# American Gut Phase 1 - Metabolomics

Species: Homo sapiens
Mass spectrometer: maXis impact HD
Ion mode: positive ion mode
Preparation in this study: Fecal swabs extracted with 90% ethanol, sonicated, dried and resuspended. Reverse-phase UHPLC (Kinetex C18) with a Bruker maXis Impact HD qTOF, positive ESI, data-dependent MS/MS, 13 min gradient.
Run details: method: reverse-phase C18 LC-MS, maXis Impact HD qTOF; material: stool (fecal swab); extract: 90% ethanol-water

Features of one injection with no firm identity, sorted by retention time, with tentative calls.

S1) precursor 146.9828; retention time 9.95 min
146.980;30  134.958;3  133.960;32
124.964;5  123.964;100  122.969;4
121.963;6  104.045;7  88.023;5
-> Likely inorganic or metal-containing ion.

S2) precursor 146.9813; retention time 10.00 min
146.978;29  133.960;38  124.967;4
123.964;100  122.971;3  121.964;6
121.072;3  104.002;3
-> Likely inorganic or metal-containing ion.

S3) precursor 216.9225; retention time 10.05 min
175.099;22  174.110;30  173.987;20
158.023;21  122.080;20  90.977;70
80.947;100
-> Likely inorganic or metal-containing ion.

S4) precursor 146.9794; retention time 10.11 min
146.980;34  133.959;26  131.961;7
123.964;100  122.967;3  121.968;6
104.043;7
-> Likely inorganic or metal-containing ion.

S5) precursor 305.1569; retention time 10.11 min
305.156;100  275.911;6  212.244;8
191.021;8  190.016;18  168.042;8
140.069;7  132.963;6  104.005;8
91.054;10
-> By mass alone: 91.054 C7H7+. Possible markers: 91.054 (benzyl or tropylium).

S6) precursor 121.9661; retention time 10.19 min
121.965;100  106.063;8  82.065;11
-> Likely inorganic or metal-containing ion. A better scan would help confirm this.

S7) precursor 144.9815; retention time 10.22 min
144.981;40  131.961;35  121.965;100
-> Likely inorganic or metal-containing ion.

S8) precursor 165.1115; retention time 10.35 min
165.111;51(precursor)  148.084;16(C6H11N3Na+ loss of NH3)  147.107;7
126.074;4  125.085;3  124.087;100(C6H10N3+ loss of H4NNa)
123.087;4  84.043;8  82.070;5
-> Ion formula probably C6H14N4Na+. A better scan would help confirm this.

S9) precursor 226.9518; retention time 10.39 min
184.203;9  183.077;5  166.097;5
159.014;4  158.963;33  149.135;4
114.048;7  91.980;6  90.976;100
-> Probably not a sample metabolite as such: salt cluster ion, C3H3O6Na4+.

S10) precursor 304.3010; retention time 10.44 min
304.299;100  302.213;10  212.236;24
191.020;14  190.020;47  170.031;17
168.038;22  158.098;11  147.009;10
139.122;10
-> Ion formula probably C21H38N+. A better scan would help confirm this.

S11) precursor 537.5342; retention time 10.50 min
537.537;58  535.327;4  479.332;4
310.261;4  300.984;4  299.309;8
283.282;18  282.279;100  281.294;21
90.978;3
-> Tentative formulas, best first: C34H69N2O2+ (40% of fragment height).
